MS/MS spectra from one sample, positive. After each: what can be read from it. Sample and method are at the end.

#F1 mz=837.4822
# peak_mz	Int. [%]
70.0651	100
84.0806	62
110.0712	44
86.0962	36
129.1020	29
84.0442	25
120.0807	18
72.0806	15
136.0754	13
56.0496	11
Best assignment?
By mass alone: 110.0712 C5H8N3+, 86.0962 C5H12N+, 84.0806 C5H10N+, 84.0442 C4H6NO+, 72.0806 C4H10N+, 70.0651 C4H8N+, 56.0496 C3H6N+. Commonly read as 110.0712 (histidine immonium), 86.0962 (leucine or isoleucine immonium), 84.0806 (lysine or pipecolate immonium), though other structures fit. No formula scored well. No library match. RT = 7.5 min

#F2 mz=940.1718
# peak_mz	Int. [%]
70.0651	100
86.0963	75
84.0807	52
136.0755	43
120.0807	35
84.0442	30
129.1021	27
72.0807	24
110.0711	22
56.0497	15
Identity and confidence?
By mass alone: 110.0711 C5H8N3+, 86.0963 C5H12N+, 84.0807 C5H10N+, 84.0442 C4H6NO+, 72.0807 C4H10N+, 70.0651 C4H8N+, 56.0497 C3H6N+. Commonly read as 110.0711 (histidine immonium), 86.0963 (leucine or isoleucine immonium), 84.0807 (lysine or pipecolate immonium), though other structures fit. No formula scored well. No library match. RT = 7.6 min

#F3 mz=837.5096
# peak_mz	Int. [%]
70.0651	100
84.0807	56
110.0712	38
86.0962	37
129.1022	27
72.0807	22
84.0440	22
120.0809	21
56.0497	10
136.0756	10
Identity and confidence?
By mass alone: 110.0712 C5H8N3+, 86.0962 C5H12N+, 84.0807 C5H10N+, 84.0440 C4H6NO+, 72.0807 C4H10N+, 70.0651 C4H8N+, 56.0497 C3H6N+. Commonly read as 110.0712 (histidine immonium), 86.0962 (leucine or isoleucine immonium), 84.0807 (lysine or pipecolate immonium), though other structures fit. No formula scored well. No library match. RT = 7.6 min

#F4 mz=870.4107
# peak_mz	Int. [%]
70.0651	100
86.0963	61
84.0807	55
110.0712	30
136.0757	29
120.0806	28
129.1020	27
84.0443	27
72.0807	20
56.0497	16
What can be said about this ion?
By mass alone: 110.0712 C5H8N3+, 86.0963 C5H12N+, 84.0807 C5H10N+, 84.0443 C4H6NO+, 72.0807 C4H10N+, 70.0651 C4H8N+, 56.0497 C3H6N+. Commonly read as 110.0712 (histidine immonium), 84.0807 (lysine or pipecolate immonium), 84.0443 (glutamate or glutamine fragment), though other structures fit. No formula scored well. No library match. RT = 7.5 min

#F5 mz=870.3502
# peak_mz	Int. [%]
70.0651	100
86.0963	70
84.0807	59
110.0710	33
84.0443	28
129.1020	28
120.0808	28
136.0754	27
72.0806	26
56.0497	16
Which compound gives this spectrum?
By mass alone: 110.0710 C5H8N3+, 86.0963 C5H12N+, 84.0807 C5H10N+, 84.0443 C4H6NO+, 72.0806 C4H10N+, 70.0651 C4H8N+, 56.0497 C3H6N+. Commonly read as 110.0710 (histidine immonium), 86.0963 (leucine or isoleucine immonium), 84.0807 (lysine or pipecolate immonium), though other structures fit. No formula scored well. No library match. RT = 7.5 min

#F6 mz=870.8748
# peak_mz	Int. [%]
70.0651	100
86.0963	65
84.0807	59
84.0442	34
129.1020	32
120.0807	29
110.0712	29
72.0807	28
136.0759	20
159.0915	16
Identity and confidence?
By mass alone: 159.0915 C10H11N2+, 110.0712 C5H8N3+, 86.0963 C5H12N+, 84.0807 C5H10N+, 84.0442 C4H6NO+, 72.0807 C4H10N+, 70.0651 C4H8N+. Commonly read as 159.0915 (tryptophan immonium), 110.0712 (histidine immonium), 84.0807 (lysine or pipecolate immonium), though other structures fit. No formula scored well. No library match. RT = 7.3 min

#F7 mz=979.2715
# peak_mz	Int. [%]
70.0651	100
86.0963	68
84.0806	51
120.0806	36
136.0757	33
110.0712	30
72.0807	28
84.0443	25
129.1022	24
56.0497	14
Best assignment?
By mass alone: 110.0712 C5H8N3+, 86.0963 C5H12N+, 84.0806 C5H10N+, 84.0443 C4H6NO+, 72.0807 C4H10N+, 70.0651 C4H8N+, 56.0497 C3H6N+. Commonly read as 110.0712 (histidine immonium), 86.0963 (leucine or isoleucine immonium), 84.0806 (lysine or pipecolate immonium), though other structures fit. No formula scored well. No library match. RT = 7.4 min

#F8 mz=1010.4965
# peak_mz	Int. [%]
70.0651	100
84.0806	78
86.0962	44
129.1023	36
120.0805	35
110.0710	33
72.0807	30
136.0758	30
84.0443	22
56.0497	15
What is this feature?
By mass alone: 110.0710 C5H8N3+, 86.0962 C5H12N+, 84.0806 C5H10N+, 84.0443 C4H6NO+, 72.0807 C4H10N+, 70.0651 C4H8N+, 56.0497 C3H6N+. Commonly read as 110.0710 (histidine immonium), 86.0962 (leucine or isoleucine immonium), 84.0806 (lysine or pipecolate immonium), though other structures fit. No formula scored well. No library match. RT = 7.4 min

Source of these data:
Organism: Mus musculus
Acquired on: Q Exactive
Genotype: wild type
Extract: 70% methanol
Material: liver
Study: BAAT knockout mouse metabolome
